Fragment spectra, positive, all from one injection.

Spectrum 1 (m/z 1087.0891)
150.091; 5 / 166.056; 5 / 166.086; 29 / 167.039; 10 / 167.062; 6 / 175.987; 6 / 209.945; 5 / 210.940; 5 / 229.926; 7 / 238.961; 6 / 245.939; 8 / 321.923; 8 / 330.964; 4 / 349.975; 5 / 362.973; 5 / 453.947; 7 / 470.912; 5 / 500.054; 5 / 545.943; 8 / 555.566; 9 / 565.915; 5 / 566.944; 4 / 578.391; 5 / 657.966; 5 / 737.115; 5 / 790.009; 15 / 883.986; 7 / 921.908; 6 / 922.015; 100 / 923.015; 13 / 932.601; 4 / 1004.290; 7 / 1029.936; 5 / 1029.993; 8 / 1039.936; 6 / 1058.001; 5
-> Best ion formula, uncertain: C48H31O30+. Observed at 1.1 min.
Assigned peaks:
737.115 C38H25O16+

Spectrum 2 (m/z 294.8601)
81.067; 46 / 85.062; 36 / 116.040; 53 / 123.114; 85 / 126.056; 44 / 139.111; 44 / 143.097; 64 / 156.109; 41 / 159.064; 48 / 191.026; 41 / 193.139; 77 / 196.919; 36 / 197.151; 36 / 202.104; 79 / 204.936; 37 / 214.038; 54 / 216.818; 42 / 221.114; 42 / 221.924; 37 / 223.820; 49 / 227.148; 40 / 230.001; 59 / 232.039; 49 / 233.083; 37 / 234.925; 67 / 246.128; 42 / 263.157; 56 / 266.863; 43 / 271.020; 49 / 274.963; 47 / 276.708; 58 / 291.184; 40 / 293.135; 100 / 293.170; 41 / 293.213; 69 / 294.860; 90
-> Best ion formula, uncertain: C7H5Br2O3+. Some main peaks are unassigned, so the spectrum may be mixed. Observed at 2.2 min.

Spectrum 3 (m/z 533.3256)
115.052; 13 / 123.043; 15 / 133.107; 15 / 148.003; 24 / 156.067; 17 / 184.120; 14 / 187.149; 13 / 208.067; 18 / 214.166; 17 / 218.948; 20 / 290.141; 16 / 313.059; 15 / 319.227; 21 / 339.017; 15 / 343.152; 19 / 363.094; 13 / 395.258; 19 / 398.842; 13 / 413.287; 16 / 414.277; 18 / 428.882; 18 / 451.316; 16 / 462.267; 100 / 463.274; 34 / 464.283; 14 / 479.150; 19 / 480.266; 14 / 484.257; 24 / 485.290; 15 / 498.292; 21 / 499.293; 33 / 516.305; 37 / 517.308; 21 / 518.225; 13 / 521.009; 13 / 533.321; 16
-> Tentatively Taurocholic acid, CC(CCC(=O)NCCS(=O)(=O)O)C1CCC2C3C(O)CC4CC(O)CCC4(C)C3CC(O)C12C or a related isomer (C26H45NO7S, [M+NH4]+). Observed at 4.3 min.

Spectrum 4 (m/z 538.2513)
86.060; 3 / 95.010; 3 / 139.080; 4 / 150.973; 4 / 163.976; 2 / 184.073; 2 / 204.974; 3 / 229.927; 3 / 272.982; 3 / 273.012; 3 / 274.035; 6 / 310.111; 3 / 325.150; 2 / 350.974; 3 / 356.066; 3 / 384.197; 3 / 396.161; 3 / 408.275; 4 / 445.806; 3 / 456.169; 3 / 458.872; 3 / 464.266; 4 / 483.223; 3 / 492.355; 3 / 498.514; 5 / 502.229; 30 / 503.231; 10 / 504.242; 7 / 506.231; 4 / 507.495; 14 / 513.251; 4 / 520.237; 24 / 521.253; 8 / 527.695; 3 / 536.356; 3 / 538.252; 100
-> Precursor loses 2 H2O to 502.229. By mass alone: 86.060 C4H8NO+. Observed at 4.9 min.

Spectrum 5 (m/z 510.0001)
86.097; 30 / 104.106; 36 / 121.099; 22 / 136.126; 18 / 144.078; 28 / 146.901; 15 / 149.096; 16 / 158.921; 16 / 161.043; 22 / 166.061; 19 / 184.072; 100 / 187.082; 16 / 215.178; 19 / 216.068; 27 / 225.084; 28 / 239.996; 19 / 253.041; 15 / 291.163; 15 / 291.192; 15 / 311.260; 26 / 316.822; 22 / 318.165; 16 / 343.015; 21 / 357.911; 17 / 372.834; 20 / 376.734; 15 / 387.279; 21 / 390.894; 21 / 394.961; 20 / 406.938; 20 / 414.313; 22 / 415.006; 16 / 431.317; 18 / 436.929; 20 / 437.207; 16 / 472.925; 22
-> By mass alone: 149.096 C10H13O+, 104.106 C5H14NO+. Observed at 5.2 min.

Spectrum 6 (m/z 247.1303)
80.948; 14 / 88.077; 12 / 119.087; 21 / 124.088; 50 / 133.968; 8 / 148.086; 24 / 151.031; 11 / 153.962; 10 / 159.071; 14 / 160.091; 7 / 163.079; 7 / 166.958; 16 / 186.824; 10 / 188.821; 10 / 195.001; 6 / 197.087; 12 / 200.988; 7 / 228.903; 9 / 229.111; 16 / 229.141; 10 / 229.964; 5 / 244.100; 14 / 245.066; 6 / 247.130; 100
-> Best ion formula, uncertain: C13H20NaO3+. Another ion of the same compound would help confirm this. Observed at 5.7 min.

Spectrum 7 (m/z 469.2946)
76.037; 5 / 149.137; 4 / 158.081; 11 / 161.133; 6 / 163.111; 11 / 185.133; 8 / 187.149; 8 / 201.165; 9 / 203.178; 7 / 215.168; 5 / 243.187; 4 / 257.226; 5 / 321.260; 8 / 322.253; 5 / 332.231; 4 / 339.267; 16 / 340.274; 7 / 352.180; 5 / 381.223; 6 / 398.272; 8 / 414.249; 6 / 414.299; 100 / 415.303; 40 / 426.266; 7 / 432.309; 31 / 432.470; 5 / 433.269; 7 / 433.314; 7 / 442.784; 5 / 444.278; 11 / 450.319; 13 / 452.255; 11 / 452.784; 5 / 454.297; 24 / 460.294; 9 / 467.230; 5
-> By mass alone: 161.133 C12H17+, 158.081 C7H12NO3+. Observed at 5.5 min.

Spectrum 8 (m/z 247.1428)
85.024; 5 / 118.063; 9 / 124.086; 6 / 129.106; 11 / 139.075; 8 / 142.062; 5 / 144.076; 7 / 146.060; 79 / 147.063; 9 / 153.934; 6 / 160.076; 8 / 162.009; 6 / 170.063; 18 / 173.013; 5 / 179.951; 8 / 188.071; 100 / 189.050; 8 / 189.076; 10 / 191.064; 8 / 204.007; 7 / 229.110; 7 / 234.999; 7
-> The ion is C14H19N2O2+. This scan alone may not settle the call. Observed at 1.7 min.

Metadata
MS platform: maXis 4G
Run type: blank
Project: Nobel twin study blood plasma
